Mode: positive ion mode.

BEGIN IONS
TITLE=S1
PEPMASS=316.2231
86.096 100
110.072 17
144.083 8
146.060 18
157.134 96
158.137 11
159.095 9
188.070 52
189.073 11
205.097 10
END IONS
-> Ion formula probably C15H30N3O4+. A better scan would help confirm this. (p = 0.69). Observed at 2.9 min.

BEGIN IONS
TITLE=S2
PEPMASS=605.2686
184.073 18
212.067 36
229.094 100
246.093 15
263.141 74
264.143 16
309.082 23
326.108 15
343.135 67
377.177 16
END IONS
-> Peaks explained: 343.135 C12H19N6O6+, 212.067 C8H10N3O4+, 184.073 C7H10N3O3+. Likely formula C26H36N8O9 ([M+H]+, ion C26H37N8O9+). Likely class: Polypeptides. (p = 0.89). Observed at 2.7 min.
Chance of each structure for C26H36N8O9 [M+H]+: 0.23 NC(=O)CC(N)C(=O)NC(CC(N)=O)C(=O)NC(CC(N)=O)C(=O)N1CCCC1C(=O)NC(Cc1ccccc1)C(=O)O (in silico); 0.77 none of these

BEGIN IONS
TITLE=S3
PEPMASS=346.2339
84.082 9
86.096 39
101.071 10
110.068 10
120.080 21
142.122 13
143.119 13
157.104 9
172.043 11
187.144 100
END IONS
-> Fragments: 187.144 C9H19N2O2+, 142.122 C8H16NO+, 120.080 C8H10N+, 86.096 C5H12N+. [M+H]+ of C16H31N3O5; a weak lead is Thr-Leu-Ile, CCC(C)C(NC(=O)C(CC(C)C)NC(=O)C(N)C(C)O)C(=O)O or something close to it. Likely class: Polypeptides. (p = 0.50). Observed at 3.0 min.
Chance of each structure for C16H31N3O5 [M+H]+: 0.10 Thr-Ile-Leu, CCC(C)C(NC(=O)C(N)C(C)O)C(=O)NC(CC(C)C)C(=O)O; 0.08 Thr-Ile-Ile, CCC(C)C(NC(=O)C(NC(=O)C(N)C(C)O)C(C)CC)C(=O)O; 0.05 Thr-Leu-Ile, CCC(C)C(NC(=O)C(CC(C)C)NC(=O)C(N)C(C)O)C(=O)O; 0.04 Thr-Leu-Leu, CC(C)CC(NC(=O)C(CC(C)C)NC(=O)C(N)C(C)O)C(=O)O; 0.73 none of these

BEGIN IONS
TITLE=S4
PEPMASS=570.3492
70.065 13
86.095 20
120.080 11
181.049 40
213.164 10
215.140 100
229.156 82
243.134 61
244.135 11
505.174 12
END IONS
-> Fragment formulas: 243.134 C11H19N2O4+, 215.140 C10H19N2O3+, 181.049 C9H9O4+, 70.065 C4H8N+. Likely formula C27H47N5O8 ([M+H]+, ion C27H48N5O8+). (p = 0.74). Observed at 3.6 min.

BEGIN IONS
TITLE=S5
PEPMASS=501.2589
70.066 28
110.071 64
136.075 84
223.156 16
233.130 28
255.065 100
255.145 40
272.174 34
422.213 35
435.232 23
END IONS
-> Low-mass fragments fit 110.071 C5H8N3+, 70.066 C4H8N+. Observed at 3.3 min.

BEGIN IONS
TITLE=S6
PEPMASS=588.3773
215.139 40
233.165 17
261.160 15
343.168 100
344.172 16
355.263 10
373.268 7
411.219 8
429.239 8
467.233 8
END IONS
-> Fragments: 261.160 C15H21N2O2+, 233.165 C14H21N2O+, 215.139 C10H19N2O3+. Likely formula C31H49N5O6 ([M+H]+, ion C31H50N5O6+). Observed at 4.2 min.

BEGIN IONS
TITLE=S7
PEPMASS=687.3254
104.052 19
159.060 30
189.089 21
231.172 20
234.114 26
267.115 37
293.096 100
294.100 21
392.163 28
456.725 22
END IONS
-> Unassigned. Observed at 3.2 min.

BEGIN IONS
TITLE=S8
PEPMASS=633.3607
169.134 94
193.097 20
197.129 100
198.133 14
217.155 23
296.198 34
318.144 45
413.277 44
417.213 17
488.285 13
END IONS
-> Main product ions: 318.144 C16H20N3O4+, 197.129 C10H17N2O2+, 169.134 C9H17N2O+. Likely formula C31H48N6O8 ([M+H]+, ion C31H49N6O8+). Likely class: Polypeptides. (p = 0.90). Observed at 3.4 min.
Chance of each structure for C31H48N6O8 [M+H]+: 0.22 CC(C)C(NC(=O)C(NC(=O)C(NC(=O)C1CCCN1C(=O)C(Cc1ccc(O)cc1)NC(=O)CN)C(C)C)C(C)C)C(=O)O (in silico); 0.78 none of these

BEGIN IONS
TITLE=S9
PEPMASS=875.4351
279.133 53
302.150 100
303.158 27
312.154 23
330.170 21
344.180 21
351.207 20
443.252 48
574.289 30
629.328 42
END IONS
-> Fragment formulas: 344.180 C19H26N3OS+, 312.154 C18H22N3S+, 279.133 C14H19N2O4+. Ion formula probably C41H63N8O11S+. (p = 0.53). Observed at 4.0 min.

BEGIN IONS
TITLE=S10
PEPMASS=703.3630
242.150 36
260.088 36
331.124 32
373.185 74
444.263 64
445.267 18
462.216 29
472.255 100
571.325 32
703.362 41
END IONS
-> Not annotated. Observed at 2.7 min.

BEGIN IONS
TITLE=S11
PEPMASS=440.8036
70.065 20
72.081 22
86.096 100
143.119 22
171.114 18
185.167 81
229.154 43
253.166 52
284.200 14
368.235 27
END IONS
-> Low-mass fragments fit 72.081 C4H10N+, 70.065 C4H8N+. Observed at 3.8 min.

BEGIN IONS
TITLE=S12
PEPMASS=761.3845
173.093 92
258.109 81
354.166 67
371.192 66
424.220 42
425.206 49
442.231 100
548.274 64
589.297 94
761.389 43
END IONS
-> Fragments: 589.297 C28H41N6O8+, 424.220 C19H30N5O6+, 354.166 C16H24N3O6+, 258.109 C10H16N3O5+, 173.093 C7H13N2O3+. Likely formula C35H52N8O11 ([M+H]+, ion C35H53N8O11+). Likely class: Polypeptides. (p = 0.81). Observed at 3.3 min.

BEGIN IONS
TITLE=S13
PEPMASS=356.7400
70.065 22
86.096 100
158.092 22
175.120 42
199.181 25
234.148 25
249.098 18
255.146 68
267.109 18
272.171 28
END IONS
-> Low-mass fragments fit 70.065 C4H8N+. Observed at 3.0 min.

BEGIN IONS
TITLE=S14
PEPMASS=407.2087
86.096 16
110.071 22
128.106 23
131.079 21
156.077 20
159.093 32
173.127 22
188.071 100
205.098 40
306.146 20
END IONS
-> Low-mass fragments fit 110.071 C5H8N3+. Observed at 3.0 min.

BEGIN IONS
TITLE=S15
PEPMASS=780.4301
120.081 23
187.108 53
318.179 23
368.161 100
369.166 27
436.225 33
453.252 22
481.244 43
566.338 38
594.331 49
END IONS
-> Fragments: 566.338 C36H44N3O3+, 187.108 C8H15N2O3+, 120.081 C8H10N+. Likely formula C40H57N7O9 ([M+H]+, ion C40H58N7O9+). Likely class: Polypeptides. (p = 0.87). Observed at 4.1 min.

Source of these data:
Sample origin: Acinonyx jubatus
Instrument: maXis
Health: unhealthy (liver necrosis syndrome or other condition)
Material: feces
Title: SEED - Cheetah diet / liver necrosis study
Tags: cheetah, liver, diet, food, fecal
Repository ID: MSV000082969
